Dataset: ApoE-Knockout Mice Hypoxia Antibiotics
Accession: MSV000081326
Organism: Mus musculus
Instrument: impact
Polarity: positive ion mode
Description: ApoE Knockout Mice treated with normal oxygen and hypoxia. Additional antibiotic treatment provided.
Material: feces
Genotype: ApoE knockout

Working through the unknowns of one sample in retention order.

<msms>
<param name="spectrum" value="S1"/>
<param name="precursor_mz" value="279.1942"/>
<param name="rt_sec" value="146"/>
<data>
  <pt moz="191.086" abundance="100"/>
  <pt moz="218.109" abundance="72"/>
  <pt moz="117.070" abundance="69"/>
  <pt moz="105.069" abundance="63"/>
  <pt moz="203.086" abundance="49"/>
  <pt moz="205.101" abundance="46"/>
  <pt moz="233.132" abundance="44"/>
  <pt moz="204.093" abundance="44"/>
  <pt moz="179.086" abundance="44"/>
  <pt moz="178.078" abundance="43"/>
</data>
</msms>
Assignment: Unassigned.

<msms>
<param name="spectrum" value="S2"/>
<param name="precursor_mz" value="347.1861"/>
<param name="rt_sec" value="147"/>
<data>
  <pt moz="255.172" abundance="100" annotation="C18H23O+ (loss of C2H4O4)"/>
  <pt moz="128.054" abundance="78"/>
  <pt moz="237.163" abundance="67" annotation="C18H21+"/>
  <pt moz="301.183" abundance="38" annotation="C19H25O3+ (loss of CH2O2)"/>
  <pt moz="227.179" abundance="36" annotation="C17H23+"/>
  <pt moz="219.099" abundance="32"/>
  <pt moz="133.102" abundance="30" annotation="C10H13+"/>
  <pt moz="119.084" abundance="28"/>
  <pt moz="133.062" abundance="28"/>
  <pt moz="173.070" abundance="28"/>
</data>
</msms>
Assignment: Ion C20H27O5+, likely [M+H]+ of C20H26O5; structure open. (p = 0.77)

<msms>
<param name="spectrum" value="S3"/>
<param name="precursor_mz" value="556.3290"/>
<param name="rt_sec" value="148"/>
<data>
  <pt moz="160.043" abundance="100" annotation="C6H10NO2S+"/>
  <pt moz="502.295" abundance="73"/>
  <pt moz="267.212" abundance="53"/>
  <pt moz="377.282" abundance="38" annotation="C27H37O+"/>
  <pt moz="114.037" abundance="33" annotation="C5H8NS+"/>
  <pt moz="333.092" abundance="33"/>
  <pt moz="106.064" abundance="32" annotation="C7H8N+"/>
  <pt moz="201.067" abundance="32"/>
  <pt moz="349.290" abundance="32"/>
  <pt moz="259.072" abundance="31"/>
</data>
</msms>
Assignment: Ion C29H50NO7S+, likely [M+H]+ of C29H49NO7S; structure open. This scan alone may not settle the call. (p = 0.74)

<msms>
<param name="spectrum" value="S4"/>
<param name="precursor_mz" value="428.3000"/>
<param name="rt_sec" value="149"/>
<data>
  <pt moz="428.298" abundance="100" annotation="C23H42NO6+ (precursor)"/>
  <pt moz="249.186" abundance="82" annotation="C16H25O2+"/>
  <pt moz="203.179" abundance="38" annotation="C15H23+"/>
  <pt moz="231.174" abundance="38" annotation="C16H23O+"/>
  <pt moz="85.027" abundance="35" annotation="C4H5O2+"/>
  <pt moz="121.100" abundance="34" annotation="C9H13+"/>
  <pt moz="147.117" abundance="32" annotation="C11H15+"/>
  <pt moz="213.166" abundance="32" annotation="C16H21+"/>
  <pt moz="144.102" abundance="30" annotation="C7H14NO2+"/>
  <pt moz="351.216" abundance="26" annotation="C20H31O5+ (loss of C3H11NO)"/>
</data>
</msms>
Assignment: Tentatively the lipid CAR 16:2;O2 (C23H41NO6, [M+H]+). (p = 0.52)

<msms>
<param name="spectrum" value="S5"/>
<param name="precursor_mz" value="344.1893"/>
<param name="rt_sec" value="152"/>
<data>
  <pt moz="239.147" abundance="100" annotation="C14H23OS+"/>
  <pt moz="222.186" abundance="38" annotation="C14H24NO+"/>
  <pt moz="139.022" abundance="10" annotation="C7H7OS+"/>
  <pt moz="240.149" abundance="9"/>
  <pt moz="240.196" abundance="9" annotation="C14H26NO2+"/>
  <pt moz="223.173" abundance="8"/>
  <pt moz="284.168" abundance="8" annotation="C15H26NO2S+ (loss of C2H4O2)"/>
  <pt moz="154.158" abundance="5" annotation="C10H20N+"/>
  <pt moz="110.059" abundance="4" annotation="C6H8NO+"/>
  <pt moz="179.144" abundance="4" annotation="C12H19O+"/>
</data>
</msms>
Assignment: Best ion formula, uncertain: C17H30NO4S+. (p = 0.57)

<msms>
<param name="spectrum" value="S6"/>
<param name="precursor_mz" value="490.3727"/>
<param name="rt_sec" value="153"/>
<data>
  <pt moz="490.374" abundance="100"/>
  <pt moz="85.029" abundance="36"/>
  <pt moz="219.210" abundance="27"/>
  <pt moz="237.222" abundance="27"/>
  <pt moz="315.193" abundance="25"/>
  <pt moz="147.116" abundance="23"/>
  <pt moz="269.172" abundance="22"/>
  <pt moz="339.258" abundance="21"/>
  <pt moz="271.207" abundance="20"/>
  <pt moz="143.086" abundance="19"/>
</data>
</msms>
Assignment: Best ion formula, uncertain: C26H52NO7+. This scan alone may not settle the call.

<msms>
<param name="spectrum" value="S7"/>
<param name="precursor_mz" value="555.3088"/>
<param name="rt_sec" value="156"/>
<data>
  <pt moz="555.309" abundance="100" annotation="C28H47N2O7S+ (precursor)"/>
  <pt moz="333.205" abundance="31"/>
  <pt moz="85.028" abundance="21" annotation="C4H5O2+"/>
  <pt moz="130.086" abundance="19" annotation="C6H12NO2+"/>
  <pt moz="189.163" abundance="18" annotation="C14H21+"/>
  <pt moz="144.102" abundance="16" annotation="C7H14NO2+"/>
  <pt moz="133.102" abundance="12" annotation="C10H13+"/>
  <pt moz="122.027" abundance="11" annotation="C3H8NO2S+"/>
  <pt moz="203.180" abundance="11" annotation="C15H23+"/>
  <pt moz="119.085" abundance="11" annotation="C9H11+"/>
</data>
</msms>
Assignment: Best ion formula, uncertain: C28H47N2O7S+. This scan alone may not settle the call. (p = 0.78)

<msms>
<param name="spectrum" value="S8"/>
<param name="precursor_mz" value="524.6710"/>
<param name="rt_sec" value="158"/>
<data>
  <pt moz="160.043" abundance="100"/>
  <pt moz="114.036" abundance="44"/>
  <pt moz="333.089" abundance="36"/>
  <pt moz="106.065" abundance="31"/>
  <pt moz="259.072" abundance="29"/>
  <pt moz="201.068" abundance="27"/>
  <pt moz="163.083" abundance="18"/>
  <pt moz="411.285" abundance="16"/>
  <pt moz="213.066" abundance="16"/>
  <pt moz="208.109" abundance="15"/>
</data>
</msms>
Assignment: Not annotated.

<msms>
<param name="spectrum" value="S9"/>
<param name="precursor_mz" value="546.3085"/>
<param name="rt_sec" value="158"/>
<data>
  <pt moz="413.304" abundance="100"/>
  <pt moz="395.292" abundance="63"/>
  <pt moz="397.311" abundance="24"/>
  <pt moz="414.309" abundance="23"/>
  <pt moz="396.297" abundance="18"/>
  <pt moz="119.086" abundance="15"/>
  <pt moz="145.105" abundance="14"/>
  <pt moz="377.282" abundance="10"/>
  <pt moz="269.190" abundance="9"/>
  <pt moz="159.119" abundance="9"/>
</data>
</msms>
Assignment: Ion formula C27H48NO8S+; adduct and structure open. This ion alone may not settle the call.

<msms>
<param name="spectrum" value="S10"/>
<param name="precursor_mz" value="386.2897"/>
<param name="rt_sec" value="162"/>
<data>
  <pt moz="386.290" abundance="100" annotation="C21H40NO5+ (precursor)"/>
  <pt moz="109.102" abundance="84" annotation="C8H13+"/>
  <pt moz="183.175" abundance="62" annotation="C12H23O+"/>
  <pt moz="95.085" abundance="56" annotation="C7H11+"/>
  <pt moz="144.102" abundance="44" annotation="C7H14NO2+"/>
  <pt moz="165.165" abundance="32" annotation="C12H21+"/>
  <pt moz="123.116" abundance="21" annotation="C9H15+"/>
  <pt moz="97.099" abundance="18"/>
  <pt moz="81.067" abundance="15"/>
  <pt moz="133.099" abundance="14"/>
</data>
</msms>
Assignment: Best ion formula, uncertain: C21H40NO5+. (p = 0.54)

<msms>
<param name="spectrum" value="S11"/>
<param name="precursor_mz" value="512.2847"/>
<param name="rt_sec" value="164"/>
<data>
  <pt moz="255.211" abundance="100" annotation="C19H27+"/>
  <pt moz="301.217" abundance="74" annotation="C20H29O2+"/>
  <pt moz="298.108" abundance="31"/>
  <pt moz="147.116" abundance="31" annotation="C11H15+"/>
  <pt moz="109.102" abundance="27" annotation="C8H13+"/>
  <pt moz="339.192" abundance="26"/>
  <pt moz="256.213" abundance="23"/>
  <pt moz="199.151" abundance="23"/>
  <pt moz="271.206" abundance="20" annotation="C19H27O+"/>
  <pt moz="161.132" abundance="19" annotation="C12H17+"/>
</data>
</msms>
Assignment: Best ion formula, uncertain: C26H42NO9+. (p = 0.54)

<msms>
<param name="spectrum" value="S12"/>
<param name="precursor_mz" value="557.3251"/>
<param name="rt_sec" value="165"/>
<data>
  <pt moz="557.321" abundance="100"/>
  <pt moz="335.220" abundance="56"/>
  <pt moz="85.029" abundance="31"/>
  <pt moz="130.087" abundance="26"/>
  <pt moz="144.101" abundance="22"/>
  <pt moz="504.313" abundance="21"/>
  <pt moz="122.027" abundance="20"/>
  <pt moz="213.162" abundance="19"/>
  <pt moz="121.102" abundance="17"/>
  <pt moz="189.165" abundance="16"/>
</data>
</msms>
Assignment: Fragments with one fitting formula: 121.102 C9H13+, 85.029 C4H5O2+.

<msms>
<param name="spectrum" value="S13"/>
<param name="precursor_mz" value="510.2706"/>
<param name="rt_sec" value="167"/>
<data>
  <pt moz="253.195" abundance="100" annotation="C19H25+"/>
  <pt moz="299.197" abundance="58"/>
  <pt moz="254.199" abundance="33"/>
  <pt moz="211.149" abundance="30" annotation="C16H19+"/>
  <pt moz="173.134" abundance="19" annotation="C13H17+"/>
  <pt moz="184.076" abundance="16" annotation="C12H10NO+"/>
  <pt moz="135.119" abundance="11"/>
  <pt moz="413.305" abundance="11"/>
  <pt moz="131.087" abundance="10" annotation="C10H11+"/>
  <pt moz="331.188" abundance="10" annotation="C20H27O4+"/>
</data>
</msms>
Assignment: Best ion formula, uncertain: C26H40NO9+. (p = 0.54)

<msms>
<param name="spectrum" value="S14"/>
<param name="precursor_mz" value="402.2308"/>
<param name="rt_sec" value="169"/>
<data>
  <pt moz="277.216" abundance="100" annotation="C18H29O2+"/>
  <pt moz="126.022" abundance="74" annotation="C2H8NO3S+"/>
  <pt moz="93.071" abundance="39" annotation="C7H9+"/>
  <pt moz="121.100" abundance="37" annotation="C9H13+"/>
  <pt moz="135.117" abundance="35" annotation="C10H15+"/>
  <pt moz="259.207" abundance="34"/>
  <pt moz="249.224" abundance="33"/>
  <pt moz="107.085" abundance="32" annotation="C8H11+"/>
  <pt moz="109.100" abundance="29" annotation="C8H13+"/>
  <pt moz="95.085" abundance="28" annotation="C7H11+"/>
</data>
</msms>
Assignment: Tentatively the lipid FA 18:3;O amide of taurine (C20H35NO5S, [M+H]+). (p = 0.59)

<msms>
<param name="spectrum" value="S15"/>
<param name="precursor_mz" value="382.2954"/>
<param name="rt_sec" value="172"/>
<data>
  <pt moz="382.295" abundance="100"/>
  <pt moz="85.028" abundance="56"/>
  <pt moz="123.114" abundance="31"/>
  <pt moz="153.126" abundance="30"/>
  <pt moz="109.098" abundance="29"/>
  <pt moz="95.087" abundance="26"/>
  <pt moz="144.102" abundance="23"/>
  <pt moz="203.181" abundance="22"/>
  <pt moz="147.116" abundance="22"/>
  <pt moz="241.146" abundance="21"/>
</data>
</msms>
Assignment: Best ion formula, uncertain: C22H40NO4+.

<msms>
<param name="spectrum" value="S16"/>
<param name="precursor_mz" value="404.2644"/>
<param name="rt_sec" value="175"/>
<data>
  <pt moz="141.018" abundance="100" annotation="C6H5O4+"/>
  <pt moz="137.133" abundance="22" annotation="C10H17+"/>
  <pt moz="109.101" abundance="20" annotation="C8H13+"/>
  <pt moz="113.024" abundance="19" annotation="C5H5O3+"/>
  <pt moz="123.117" abundance="19" annotation="C9H15+"/>
  <pt moz="95.085" abundance="14" annotation="C7H11+"/>
  <pt moz="85.026" abundance="12"/>
  <pt moz="95.011" abundance="12" annotation="C5H3O2+"/>
  <pt moz="176.160" abundance="10"/>
  <pt moz="193.195" abundance="10" annotation="C14H25+"/>
</data>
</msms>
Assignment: Best ion formula, uncertain: C20H38NO7+. (p = 0.56).
Possible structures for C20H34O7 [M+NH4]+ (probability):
- CCCCCCCCCCCCCC(=O)OCC(O)C1OC(=O)C(O)=C1O 21%
- CCCCCCCCCCCCOC1=C(O)C(C(O)COC(C)=O)OC1=O 4%
- CCCCCCCCCCCCCC(=O)OCC(O)C1OC(=O)C(O)C1=O 3%
- none of these 72%

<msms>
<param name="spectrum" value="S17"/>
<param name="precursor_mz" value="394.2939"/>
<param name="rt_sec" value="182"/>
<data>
  <pt moz="394.294" abundance="100" annotation="C23H40NO4+ (precursor)"/>
  <pt moz="85.028" abundance="71" annotation="C4H5O2+"/>
  <pt moz="144.102" abundance="39" annotation="C7H14NO2+"/>
  <pt moz="135.117" abundance="33" annotation="C10H15+"/>
  <pt moz="121.101" abundance="31" annotation="C9H13+"/>
  <pt moz="91.055" abundance="29" annotation="C7H7+"/>
  <pt moz="107.086" abundance="28" annotation="C8H11+"/>
  <pt moz="141.018" abundance="28" annotation="C6H5O4+"/>
  <pt moz="131.086" abundance="21" annotation="C10H11+"/>
  <pt moz="93.066" abundance="20"/>
</data>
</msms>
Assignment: Best ion formula, uncertain: C23H40NO4+. (p = 0.79)

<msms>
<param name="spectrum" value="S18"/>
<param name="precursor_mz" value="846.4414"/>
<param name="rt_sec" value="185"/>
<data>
  <pt moz="119.086" abundance="100" annotation="C9H11+"/>
  <pt moz="415.211" abundance="55" annotation="C24H31O6+"/>
  <pt moz="135.080" abundance="42" annotation="C9H11O+"/>
  <pt moz="281.138" abundance="25" annotation="C15H21O5+"/>
  <pt moz="416.215" abundance="13"/>
  <pt moz="437.194" abundance="12"/>
  <pt moz="129.054" abundance="11" annotation="C6H9O3+"/>
  <pt moz="120.089" abundance="9"/>
  <pt moz="147.065" abundance="7" annotation="C6H11O4+"/>
  <pt moz="136.083" abundance="6"/>
</data>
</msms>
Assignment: Best ion formula, uncertain: C48H64NO12+. This ion alone may not settle the call. (p = 0.68)

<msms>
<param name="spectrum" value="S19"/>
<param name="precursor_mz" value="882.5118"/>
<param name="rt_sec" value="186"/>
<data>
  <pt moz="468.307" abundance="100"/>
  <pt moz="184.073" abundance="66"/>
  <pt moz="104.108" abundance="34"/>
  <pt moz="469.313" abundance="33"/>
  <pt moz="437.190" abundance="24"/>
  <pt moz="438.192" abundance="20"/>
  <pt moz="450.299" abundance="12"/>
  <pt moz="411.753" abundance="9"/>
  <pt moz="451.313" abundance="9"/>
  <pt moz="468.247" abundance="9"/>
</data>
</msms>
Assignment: Fragments with one fitting formula: 104.108 C5H14NO+.

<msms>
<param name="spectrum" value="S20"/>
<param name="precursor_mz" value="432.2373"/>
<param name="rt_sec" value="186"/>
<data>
  <pt moz="119.085" abundance="100" annotation="C9H11+"/>
  <pt moz="107.085" abundance="79" annotation="C8H11+"/>
  <pt moz="135.080" abundance="72" annotation="C9H11O+"/>
  <pt moz="243.210" abundance="30" annotation="C18H27+"/>
  <pt moz="187.150" abundance="28" annotation="C14H19+"/>
  <pt moz="399.325" abundance="27"/>
  <pt moz="93.069" abundance="25" annotation="C7H9+"/>
  <pt moz="215.178" abundance="25" annotation="C16H23+"/>
  <pt moz="161.129" abundance="22"/>
  <pt moz="175.150" abundance="22"/>
</data>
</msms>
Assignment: Best ion formula, uncertain: C24H34NO6+. (p = 0.78)

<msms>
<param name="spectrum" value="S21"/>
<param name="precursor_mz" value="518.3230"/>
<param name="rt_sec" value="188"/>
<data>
  <pt moz="184.074" abundance="100"/>
  <pt moz="104.106" abundance="17" annotation="C5H14NO+"/>
  <pt moz="518.323" abundance="10" annotation="C26H49NO7P+ (precursor)"/>
  <pt moz="124.999" abundance="10" annotation="C2H6O4P+"/>
  <pt moz="185.078" abundance="7"/>
  <pt moz="264.269" abundance="6" annotation="C18H34N+"/>
  <pt moz="146.983" abundance="5" annotation="C4H4O4P+"/>
  <pt moz="500.311" abundance="5" annotation="C26H47NO6P+ (loss of H2O)"/>
  <pt moz="311.258" abundance="4" annotation="C19H35O3+"/>
  <pt moz="86.097" abundance="3"/>
</data>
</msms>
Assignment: Ion C26H49NO7P+, likely [M+H]+ of C26H48NO7P; structure open. (p = 0.85)

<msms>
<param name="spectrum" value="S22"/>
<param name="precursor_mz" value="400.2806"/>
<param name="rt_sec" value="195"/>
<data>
  <pt moz="133.059" abundance="100" annotation="C4H9N2O3+"/>
  <pt moz="173.056" abundance="43" annotation="C6H9N2O4+"/>
  <pt moz="211.206" abundance="24" annotation="C14H27O+"/>
  <pt moz="87.056" abundance="21" annotation="C3H7N2O+"/>
  <pt moz="127.050" abundance="21" annotation="C5H7N2O2+"/>
  <pt moz="116.033" abundance="19" annotation="C4H6NO3+"/>
  <pt moz="95.084" abundance="19" annotation="C7H11+"/>
  <pt moz="109.102" abundance="14" annotation="C8H13+"/>
  <pt moz="224.237" abundance="11" annotation="C15H30N+"/>
  <pt moz="193.193" abundance="11"/>
</data>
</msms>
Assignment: Best ion formula, uncertain: C20H38N3O5+. (p = 0.60).
Possible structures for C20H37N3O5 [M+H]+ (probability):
- CCCCCCCCCCCCCC(=O)NCC(=O)NC(CC(N)=O)C(=O)O 40%
- CCCCCCCCCCCCCC(=O)NCC(=O)NCC(=O)NCC(=O)O 7%
- none of these 53%

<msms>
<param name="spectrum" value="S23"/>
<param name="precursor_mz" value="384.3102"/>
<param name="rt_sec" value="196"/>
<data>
  <pt moz="384.309" abundance="100" annotation="C22H42NO4+ (precursor)"/>
  <pt moz="85.027" abundance="97"/>
  <pt moz="144.102" abundance="37" annotation="C7H14NO2+"/>
  <pt moz="325.235" abundance="24" annotation="C19H33O4+ (loss of C3H9N)"/>
  <pt moz="121.098" abundance="17"/>
  <pt moz="223.206" abundance="15" annotation="C15H27O+"/>
  <pt moz="145.102" abundance="14" annotation="C11H13+"/>
  <pt moz="129.080" abundance="13"/>
  <pt moz="162.112" abundance="12" annotation="C7H16NO3+"/>
  <pt moz="269.176" abundance="10" annotation="C15H25O4+"/>
</data>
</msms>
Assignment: Best ion formula, uncertain: C22H42NO4+. (p = 0.87)

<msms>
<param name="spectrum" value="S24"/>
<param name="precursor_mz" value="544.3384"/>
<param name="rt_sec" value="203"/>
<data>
  <pt moz="184.074" abundance="100"/>
  <pt moz="483.246" abundance="31"/>
  <pt moz="484.250" abundance="13"/>
  <pt moz="104.106" abundance="13" annotation="C5H14NO+"/>
  <pt moz="86.096" abundance="13" annotation="C5H12N+"/>
  <pt moz="146.980" abundance="8"/>
  <pt moz="125.002" abundance="7"/>
  <pt moz="526.326" abundance="7" annotation="C28H49NO6P+ (loss of H2O)"/>
  <pt moz="187.115" abundance="7"/>
  <pt moz="86.082" abundance="5"/>
</data>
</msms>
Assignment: Tentatively the lipid LPC 20:4 (C28H50NO7P, [M+H]+). (p = 0.69)

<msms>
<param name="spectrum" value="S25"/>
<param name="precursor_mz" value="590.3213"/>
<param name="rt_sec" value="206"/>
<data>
  <pt moz="531.248" abundance="100" annotation="C27H41NaO7P+ (loss of C3H9N)"/>
  <pt moz="146.983" abundance="31"/>
  <pt moz="104.108" abundance="25" annotation="C5H14NO+"/>
  <pt moz="532.250" abundance="24"/>
  <pt moz="385.273" abundance="11"/>
  <pt moz="184.076" abundance="10" annotation="C12H10NO+"/>
  <pt moz="407.255" abundance="9"/>
  <pt moz="386.273" abundance="8"/>
  <pt moz="533.257" abundance="7"/>
  <pt moz="133.101" abundance="7" annotation="C10H13+"/>
</data>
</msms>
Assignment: Tentatively the lipid LPC 22:6 (C30H50NO7P, [M+Na]+). (p = 0.59)

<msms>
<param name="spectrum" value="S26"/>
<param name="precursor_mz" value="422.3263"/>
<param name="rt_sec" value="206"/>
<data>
  <pt moz="422.324" abundance="100" annotation="C25H44NO4+ (precursor)"/>
  <pt moz="85.028" abundance="90" annotation="C4H5O2+"/>
  <pt moz="144.102" abundance="48" annotation="C7H14NO2+"/>
  <pt moz="252.270" abundance="39" annotation="C17H34N+"/>
  <pt moz="121.101" abundance="34" annotation="C9H13+"/>
  <pt moz="163.108" abundance="20"/>
  <pt moz="131.084" abundance="20" annotation="C10H11+"/>
  <pt moz="145.103" abundance="17"/>
  <pt moz="159.117" abundance="17" annotation="C12H15+"/>
  <pt moz="135.116" abundance="17" annotation="C10H15+"/>
</data>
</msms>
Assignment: Best ion formula, uncertain: C25H44NO4+. (p = 0.80)

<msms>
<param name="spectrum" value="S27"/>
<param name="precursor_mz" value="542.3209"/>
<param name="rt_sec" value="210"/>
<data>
  <pt moz="483.247" abundance="100" annotation="C23H41NaO7P+ (loss of C3H9N)"/>
  <pt moz="184.074" abundance="63"/>
  <pt moz="104.106" abundance="44" annotation="C5H14NO+"/>
  <pt moz="146.983" abundance="38"/>
  <pt moz="484.253" abundance="35"/>
  <pt moz="337.272" abundance="18"/>
  <pt moz="542.317" abundance="17" annotation="C26H50NNaO7P+ (precursor)"/>
  <pt moz="86.094" abundance="10"/>
  <pt moz="185.076" abundance="8"/>
  <pt moz="125.001" abundance="8"/>
</data>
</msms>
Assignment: Likely the lipid LPC 18:2 (C26H50NO7P, [M+Na]+). (p = 0.77)

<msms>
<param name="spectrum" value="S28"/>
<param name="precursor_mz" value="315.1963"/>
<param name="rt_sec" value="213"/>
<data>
  <pt moz="187.113" abundance="100" annotation="C13H15O+"/>
  <pt moz="213.127" abundance="47" annotation="C15H17O+"/>
  <pt moz="255.232" abundance="33"/>
  <pt moz="117.071" abundance="20" annotation="C9H9+"/>
  <pt moz="171.082" abundance="16"/>
  <pt moz="199.112" abundance="15" annotation="C14H15O+"/>
  <pt moz="149.096" abundance="14" annotation="C10H13O+"/>
  <pt moz="197.130" abundance="13"/>
  <pt moz="188.115" abundance="12"/>
  <pt moz="227.146" abundance="11"/>
</data>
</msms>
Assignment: Ion C20H27O3+, likely [M+H]+ of C20H26O3; structure open. (p = 0.79).
Possible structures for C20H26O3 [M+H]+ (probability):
- CC(C)c1ccc2c(c1)C(=O)CC1C(C)(C(=O)O)CCCC21C 45%
- CC(C)c1ccc2c(c1)C(=O)C(O)C1C(C)(C=O)CCCC21C 6%
- Triptobenzene n, CC(C)c1ccc2c(c1)C(=O)CC1C(C)(CO)C(=O)CCC21C 4%
- none of these 45%

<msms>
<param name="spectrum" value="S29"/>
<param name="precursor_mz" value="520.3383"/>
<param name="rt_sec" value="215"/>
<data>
  <pt moz="184.073" abundance="100" annotation="C5H15NO4P+"/>
  <pt moz="459.247" abundance="37"/>
  <pt moz="104.107" abundance="26" annotation="C5H14NO+"/>
  <pt moz="313.272" abundance="19" annotation="C19H37O3+"/>
  <pt moz="146.983" abundance="14" annotation="C4H4O4P+"/>
  <pt moz="520.335" abundance="11" annotation="C26H51NO7P+ (precursor)"/>
  <pt moz="460.251" abundance="10"/>
  <pt moz="185.076" abundance="8"/>
  <pt moz="86.096" abundance="8" annotation="C5H12N+"/>
  <pt moz="518.322" abundance="6"/>
</data>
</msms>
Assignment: Tentatively the lipid LPC 18:2 (C26H50NO7P, [M+H]+). (p = 0.53)

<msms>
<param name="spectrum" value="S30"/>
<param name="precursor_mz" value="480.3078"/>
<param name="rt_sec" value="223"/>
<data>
  <pt moz="339.288" abundance="100" annotation="C21H39O3+"/>
  <pt moz="340.290" abundance="19"/>
  <pt moz="308.296" abundance="18" annotation="C20H38NO+"/>
  <pt moz="155.011" abundance="7"/>
  <pt moz="309.299" abundance="6"/>
  <pt moz="184.071" abundance="6"/>
  <pt moz="135.116" abundance="6" annotation="C10H15+"/>
  <pt moz="121.099" abundance="5"/>
  <pt moz="341.296" abundance="5"/>
  <pt moz="265.253" abundance="5" annotation="C18H33O+"/>
</data>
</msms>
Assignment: Ion formula C23H47NO7P+; adduct and structure open. This scan alone may not settle the call. (p = 0.98)

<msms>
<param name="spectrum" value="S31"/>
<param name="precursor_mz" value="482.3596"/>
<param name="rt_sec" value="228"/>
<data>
  <pt moz="184.074" abundance="100" annotation="C5H15NO4P+"/>
  <pt moz="104.107" abundance="78" annotation="C5H14NO+"/>
  <pt moz="482.358" abundance="35" annotation="C24H53NO6P+ (precursor)"/>
  <pt moz="313.273" abundance="32" annotation="C19H37O3+"/>
  <pt moz="125.000" abundance="26" annotation="C2H6O4P+"/>
  <pt moz="339.291" abundance="23" annotation="C21H39O3+"/>
  <pt moz="105.109" abundance="15"/>
  <pt moz="86.095" abundance="11" annotation="C5H12N+"/>
  <pt moz="98.984" abundance="10" annotation="H4O4P+"/>
  <pt moz="185.077" abundance="6"/>
</data>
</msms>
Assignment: Likely the lipid LPC O-16:0 (C24H52NO6P, [M+H]+). (p = 0.74)

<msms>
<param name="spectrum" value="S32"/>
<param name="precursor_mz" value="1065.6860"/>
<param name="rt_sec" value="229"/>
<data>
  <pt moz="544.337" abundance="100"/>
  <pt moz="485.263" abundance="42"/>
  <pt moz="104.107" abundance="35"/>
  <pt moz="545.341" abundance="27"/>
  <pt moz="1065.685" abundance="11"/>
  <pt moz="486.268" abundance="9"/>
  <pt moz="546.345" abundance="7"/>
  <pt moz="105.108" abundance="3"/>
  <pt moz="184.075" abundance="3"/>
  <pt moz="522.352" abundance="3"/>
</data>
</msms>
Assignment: Ion formula C52H104N2NaO14P2+; adduct and structure open. Some main peaks are unassigned, so the spectrum may be mixed.

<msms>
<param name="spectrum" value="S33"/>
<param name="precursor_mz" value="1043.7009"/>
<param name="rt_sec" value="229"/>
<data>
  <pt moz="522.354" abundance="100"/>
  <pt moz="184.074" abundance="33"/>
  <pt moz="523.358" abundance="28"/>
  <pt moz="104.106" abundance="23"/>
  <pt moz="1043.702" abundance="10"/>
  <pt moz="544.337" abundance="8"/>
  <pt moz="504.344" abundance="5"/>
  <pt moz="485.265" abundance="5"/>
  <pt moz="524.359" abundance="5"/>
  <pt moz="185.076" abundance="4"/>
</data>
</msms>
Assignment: Ion formula C52H105N2O14P2+; adduct and structure open. Some main peaks are unassigned, so the spectrum may be mixed.

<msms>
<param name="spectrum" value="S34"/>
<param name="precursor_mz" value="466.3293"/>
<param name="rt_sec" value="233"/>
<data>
  <pt moz="292.300" abundance="100" annotation="C20H38N+"/>
  <pt moz="293.305" abundance="35"/>
  <pt moz="310.310" abundance="24" annotation="C20H40NO+"/>
  <pt moz="311.316" abundance="18"/>
  <pt moz="327.291" abundance="18" annotation="C20H39O3+"/>
  <pt moz="294.304" abundance="12"/>
  <pt moz="155.013" abundance="11"/>
  <pt moz="198.056" abundance="10"/>
  <pt moz="184.075" abundance="9"/>
  <pt moz="446.292" abundance="8"/>
</data>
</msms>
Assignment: Likely the lipid LPE O-18:1 (C23H48NO6P, [M+H]+). (p = 0.83)
